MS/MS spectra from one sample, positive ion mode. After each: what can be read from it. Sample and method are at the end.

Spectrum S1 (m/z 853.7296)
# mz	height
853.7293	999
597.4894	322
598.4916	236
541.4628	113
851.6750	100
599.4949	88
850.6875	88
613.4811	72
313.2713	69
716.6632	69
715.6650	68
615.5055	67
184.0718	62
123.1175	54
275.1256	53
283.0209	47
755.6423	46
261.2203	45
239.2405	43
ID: Best ion formula, uncertain: C55H97O6+. Observed at 10.0 min.

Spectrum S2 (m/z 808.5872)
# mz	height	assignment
808.5847	999	C44H84NNaO8P+ precursor
146.9824	728	C2H5NaO4P+
749.5115	578	C41H75NaO8P+ (C3H9N lost)
625.5177	525
750.5132	266
603.5334	258
626.5212	172
604.5399	162
184.0741	108
751.5093	84	C40H75NNaO8P+•
627.5271	76
86.0963	72	C5H12N+
806.5742	64
623.5054	60	C41H67O4+
265.2535	59	C18H33O+
164.9919	58	C2H7NaO5P+
467.2544	57	C23H41NaO6P+
504.3436	48
601.5236	42
235.0525	42
747.4958	32
605.5394	30
ID: Ion C44H84NNaO8P+, likely [M+Na]+ of C44H84NO8P; structure open. Estimated probability 0.71. Observed at 8.9 min.

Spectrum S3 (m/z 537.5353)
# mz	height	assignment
282.2797	999	C18H36NO+
299.3067	205	C18H39N2O+
283.2828	181
281.2955	157	C18H37N2+
300.3074	70
537.5397	35	C34H69N2O2+ precursor
254.2516	17
284.2861	15
310.3122	14
ID: [M+H]+ of C34H68N2O2; a weak lead is N-[2-(hexadecanoylamino)ethyl]hexadecanamide, CCCCCCCCCCCCCCCC(=O)NCCNC(=O)CCCCCCCCCCCCCCC or something close to it. Class: Fatty Acyls. Estimated probability 0.68. Observed at 11.9 min.
Ranked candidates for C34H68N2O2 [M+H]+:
- N-[2-(hexadecanoylamino)ethyl]hexadecanamide, CCCCCCCCCCCCCCCC(=O)NCCNC(=O)CCCCCCCCCCCCCCC, p=0.68
- other, p=0.32

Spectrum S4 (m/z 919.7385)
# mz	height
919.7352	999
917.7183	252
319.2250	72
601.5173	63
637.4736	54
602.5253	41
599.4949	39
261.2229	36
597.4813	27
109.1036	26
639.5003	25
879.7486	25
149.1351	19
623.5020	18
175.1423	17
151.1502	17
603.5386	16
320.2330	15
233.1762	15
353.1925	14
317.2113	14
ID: Best ion formula, uncertain: C57H100NaO7+. Observed at 11.0 min.

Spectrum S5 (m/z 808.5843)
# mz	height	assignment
808.5871	999	C44H84NNaO8P+ precursor
146.9823	897	C2H5NaO4P+
749.5101	626	C41H75NaO8P+ (C3H9N lost)
625.5179	563
603.5353	300	C39H71O4+
750.5140	277
626.5206	169
604.5447	146
184.0732	130
467.2520	101	C23H41NaO6P+
164.9916	80	C2H7NaO5P+
751.5234	68	C41H77NaO8P+ (C3H7N lost)
86.0968	58	C5H12N+
627.5273	56
207.9972	49	C3H8NNaO6P+
468.2620	45
526.3304	43	C28H49NO6P+
806.5664	42
623.4974	41
605.5388	35
ID: Ion C44H84NNaO8P+, likely [M+Na]+ of C44H84NO8P; structure open. Class: Glycerophospholipids. Estimated probability 0.71. Observed at 8.7 min.

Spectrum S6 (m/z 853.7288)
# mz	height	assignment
853.7292	999	C55H97O6+ precursor
597.4875	420	C39H65O4+
598.4940	183	C39H66O4+•
523.4547	79
313.2776	73
541.4613	70	C36H61O3+
599.4882	58
261.2275	54
277.0569	46
524.4565	46	C36H60O2+•
851.6929	42
741.6030	42	C47H81O6+
314.2813	38
577.5277	36
850.6643	31
542.4612	31
769.6432	31
513.3926	31	C33H53O4+
385.3467	30	C27H45O+
149.1381	29
819.5385	29
576.5171	28
ID: Ion C55H97O6+, likely [M+H]+ of C55H96O6; structure open. Class: Glycerolipids. Estimated probability 0.74. Observed at 10.6 min.

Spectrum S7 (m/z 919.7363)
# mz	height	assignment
919.7370	999	C57H100NaO7+ precursor
917.7267	102
319.2252	61
601.5186	59
599.4999	43
637.4824	36
597.4891	35	C39H65O4+
639.5020	33
602.5248	32
638.4853	30	C39H67NaO5+•
261.2234	24
879.7485	23
880.7433	21
598.4871	19
600.5058	18
135.1161	17	C10H15+
617.5131	17
619.5435	15
575.5032	14
623.4955	14
640.5102	14
603.5350	10
ID: Best ion formula, uncertain: C57H100NaO7+. Class: Glycerolipids. Estimated probability 0.90. Observed at 10.5 min.

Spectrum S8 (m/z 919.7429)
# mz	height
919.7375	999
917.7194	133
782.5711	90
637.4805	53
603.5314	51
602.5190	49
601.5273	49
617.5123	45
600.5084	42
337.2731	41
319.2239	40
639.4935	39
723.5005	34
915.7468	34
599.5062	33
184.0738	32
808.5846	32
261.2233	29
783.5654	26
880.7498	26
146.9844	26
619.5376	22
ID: Best ion formula, uncertain: C57H100NaO7+. This scan alone may not settle the call. Observed at 9.5 min.

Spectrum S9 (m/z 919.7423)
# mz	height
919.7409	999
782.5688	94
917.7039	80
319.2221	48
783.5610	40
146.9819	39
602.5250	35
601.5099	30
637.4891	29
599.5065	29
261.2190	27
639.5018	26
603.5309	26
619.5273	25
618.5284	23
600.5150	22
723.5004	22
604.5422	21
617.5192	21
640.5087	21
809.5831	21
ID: Best ion formula, uncertain: C57H100NaO7+. This scan alone may not settle the call. Observed at 9.4 min.

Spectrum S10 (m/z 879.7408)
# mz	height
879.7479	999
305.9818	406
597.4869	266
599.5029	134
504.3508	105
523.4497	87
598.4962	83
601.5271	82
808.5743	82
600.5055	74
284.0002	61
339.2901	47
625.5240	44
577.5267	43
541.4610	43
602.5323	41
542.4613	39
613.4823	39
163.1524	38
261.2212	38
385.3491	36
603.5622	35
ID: The ion is C57H99O6+. This scan alone may not settle the call. Observed at 9.8 min.

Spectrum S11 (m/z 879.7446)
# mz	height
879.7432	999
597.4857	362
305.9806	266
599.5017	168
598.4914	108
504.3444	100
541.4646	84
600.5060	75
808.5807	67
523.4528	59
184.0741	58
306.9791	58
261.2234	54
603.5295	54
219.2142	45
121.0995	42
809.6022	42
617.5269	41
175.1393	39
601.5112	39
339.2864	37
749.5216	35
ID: Ion C57H99O6+, likely [M+H]+ of C57H98O6; structure open. Observed at 9.8 min.

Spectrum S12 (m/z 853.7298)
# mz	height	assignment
853.7294	999	C55H97O6+ precursor
597.4891	467	C39H65O4+
598.4886	159
575.5040	102	C37H67O4+
523.4527	93	C36H59O2+
239.2369	77	C16H31O+
313.2777	74
541.4666	74
599.4963	69
109.1017	63	C8H13+
261.2184	50
850.6830	47
95.0860	42	C7H11+
615.4970	38	C39H67O5+
524.4588	38
613.4609	37
117.0905	36	C6H13O2+
851.6980	35
301.2543	35
542.4650	34
577.5050	34
465.3915	33	C29H53O4+
ID: Ion C55H97O6+, likely [M+H]+ of C55H96O6; structure open. Class: Glycerolipids. Estimated probability 0.85. Observed at 10.5 min.

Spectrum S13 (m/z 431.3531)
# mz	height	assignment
167.0701	999	C9H11O3+
151.0747	321	C9H11O2+
165.0564	247
193.0882	211
179.0697	120	C10H11O3+
431.3474	115	C28H47O3+ precursor
177.0926	106
429.3228	102
137.0590	98	C8H9O2+
207.1037	92
189.0888	89
165.0893	87
175.0748	84	C11H11O2+
221.1193	69
166.0965	66
149.0948	60
193.1245	60
166.0605	59
168.0742	50
190.0996	50
179.1051	49
ID: Best ion formula, uncertain: C28H47O3+. The call may need more than this one scan. Estimated probability 0.59. Observed at 10.6 min.

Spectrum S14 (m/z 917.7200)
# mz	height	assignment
917.7238	999	C57H98NaO7+ precursor
319.2256	83
637.4846	72	C41H65O5+
638.4920	29	C41H66O5+•
601.5255	21
914.7463	20
639.4975	20
599.5049	18	C39H67O4+
623.4977	17	C39H68NaO4+
616.4990	17
600.5070	17
915.7094	16
913.7304	15
320.2237	14
ID: Best ion formula, uncertain: C57H98NaO7+. Observed at 11.4 min.

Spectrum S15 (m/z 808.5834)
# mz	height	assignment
808.5831	999	C44H84NNaO8P+ precursor
146.9818	908	C2H5NaO4P+
749.5118	488	C41H75NaO8P+ (C3H9N lost)
625.5186	484
750.5156	277	C41H76NaO8P+•
626.5243	261
603.5338	220
604.5417	146
184.0747	96	C12H10NO+
164.9931	65	C2H7NaO5P+
265.2540	65
751.5264	64	C41H77NaO8P+ (C3H7N lost)
806.5724	64
467.2557	56
504.3444	55
ID: Ion C44H84NNaO8P+, likely [M+Na]+ of C44H84NO8P; structure open. Estimated probability 0.71. Observed at 8.6 min.

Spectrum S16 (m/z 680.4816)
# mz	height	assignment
551.3290	999	C34H48O4P+
607.3912	953	C38H56O4P+ (C4H11N lost)
495.2675	942	C30H40O4P+
663.4524	633	C42H64O4P+ (NH3 lost)
552.3317	479
664.4583	418	C42H65O4P+•
608.3945	332
496.2714	315
439.1976	114
677.6652	104
117.0914	103
677.4884	98
409.2679	88
665.4529	88
677.4481	86
389.2489	70
525.3448	69
447.2986	67
563.3737	62
553.3309	60
ID: Likely Tris(2,4-di-tert-butylphenyl)phosphate, CC(C)(C)c1ccc(OP(=O)(Oc2ccc(C(C)(C)C)cc2C(C)(C)C)Oc2ccc(C(C)(C)C)cc2C(C)(C)C)c(C(C)(C)C)c1 (C42H63O4P, [M+NH4]+). Class: Organic phosphoric acids and derivatives. Estimated probability 0.82. Observed at 11.8 min.
Ranked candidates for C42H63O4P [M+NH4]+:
- Tris(2,4-di-tert-butylphenyl)phosphate, CC(C)(C)c1ccc(OP(=O)(Oc2ccc(C(C)(C)C)cc2C(C)(C)C)Oc2ccc(C(C)(C)C)cc2C(C)(C)C)c(C(C)(C)C)c1, p=0.82
- other, p=0.18

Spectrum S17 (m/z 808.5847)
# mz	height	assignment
808.5843	999	C44H84NNaO8P+ precursor
146.9821	768	C2H5NaO4P+
625.5156	733
749.5105	534	C41H75NaO8P+ (C3H9N lost)
626.5211	387	C35H74NNaO4P+
750.5186	378	C41H76NaO8P+•
603.5379	245	C42H69NO+•
184.0727	213
467.2554	118	C23H41NaO6P+
751.5226	100
604.5332	94
265.2473	51
ID: Ion C44H84NNaO8P+, likely [M+Na]+ of C44H84NO8P; structure open. Class: Glycerophospholipids. Estimated probability 0.71. Observed at 8.7 min.

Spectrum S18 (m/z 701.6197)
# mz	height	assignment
384.3266	999	C26H42NO+
401.3543	440	C26H45N2O+
385.3307	344
665.5984	285	C44H77N2O2+ (2 H2O lost)
666.6006	131
402.3570	124
355.3001	63	C25H39O+
184.0741	55
386.3340	51
131.0881	49
367.3026	41
667.6086	40
601.5219	31
699.4778	28
105.0686	27
117.0676	23
145.0984	23
699.9798	21
698.4711	21
698.9767	19
603.5278	19
187.1497	19
ID: Best ion formula, uncertain: C44H81N2O4+. Estimated probability 0.67. Observed at 9.6 min.
Ranked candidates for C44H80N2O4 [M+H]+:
- CCCCCCC(O)CCCCCCCCCCC(=O)NCc1cccc(CNC(=O)CCCCCCCCCCC(O)CCCCCC)c1, p=0.28
- CCCCCCC(O)CCCCCCCCCCC(=O)NCc1ccc(CNC(=O)CCCCCCCCCCC(O)CCCCCC)cc1, p=0.17
- CCCCCCCC(O)CCCCCCCCCC(=O)NCc1cccc(CNC(=O)CCCCCCCCCC(O)CCCCCCC)c1, p=0.03
- other, p=0.52

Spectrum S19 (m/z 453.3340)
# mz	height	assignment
187.0366	999	C9H8NaO3+
453.3373	140	C28H46NaO3+ precursor
188.0418	122
205.0461	75
335.1791	68
337.2071	67
331.2164	56
ID: Best ion formula, uncertain: C28H46NaO3+. Estimated probability 0.58. Observed at 10.4 min.
Ranked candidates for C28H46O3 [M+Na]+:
- Cc1c(O)cc2c(c1C=O)OC(C)(CCCC(C)CCCC(C)CCCC(C)C)CC2, p=0.11
- Cc1cc(O)c(C=O)c2c1OC(C)(CCCC(C)CCCC(C)CCCC(C)C)CC2, p=0.10
- CC(=O)c1c(O)ccc2c1OC(C)(CCCC(C)CCCC(C)CCCC(C)C)CC2, p=0.06
- CC(=O)c1cc2c(cc1O)OC(C)(CCCC(C)CCCC(C)CCCC(C)C)CC2, p=0.04
- other, p=0.69

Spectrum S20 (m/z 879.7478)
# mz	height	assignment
879.7458	999	C57H99O6+ precursor
597.4888	354	C39H65O4+
598.4899	134
599.5009	96	C39H67O4+
305.9780	65
339.2905	56	C21H39O3+
600.5085	55	C39H68O4+•
261.2224	54	C18H29O+
523.4509	51	C36H59O2+
601.5139	46
265.2515	45	C18H33O+
123.1165	41	C9H15+
135.1164	37	C10H15+
767.6135	35
808.5700	35
541.4587	31	C36H61O3+
615.5099	29
187.1515	27
247.2505	27
283.9995	26
137.1315	26	C10H17+
149.1299	26
ID: Best ion formula, uncertain: C57H99O6+. Observed at 10.2 min.

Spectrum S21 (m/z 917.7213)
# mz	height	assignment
917.7219	999	C57H98NaO7+ precursor
637.4848	72	C41H65O5+
319.2268	67	C20H31O3+
599.5029	40
597.4929	26
638.4785	25
615.4948	22
914.7468	21
913.6256	19
915.6885	19
600.5035	18
639.4894	16
621.4849	16
601.5160	15
320.2288	14
317.2081	13	C18H30NaO3+
ID: Best ion formula, uncertain: C57H98NaO7+. Observed at 11.4 min.

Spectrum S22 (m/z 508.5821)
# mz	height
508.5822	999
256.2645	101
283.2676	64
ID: Best ion formula, uncertain: C35H74N+. This scan alone may not settle the call. Observed at 12.2 min.

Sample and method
Acquired on: maXis
Method: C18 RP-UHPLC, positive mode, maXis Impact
Run type: blank
Study: GFOP - Food - Plate8 normalLQ
MassIVE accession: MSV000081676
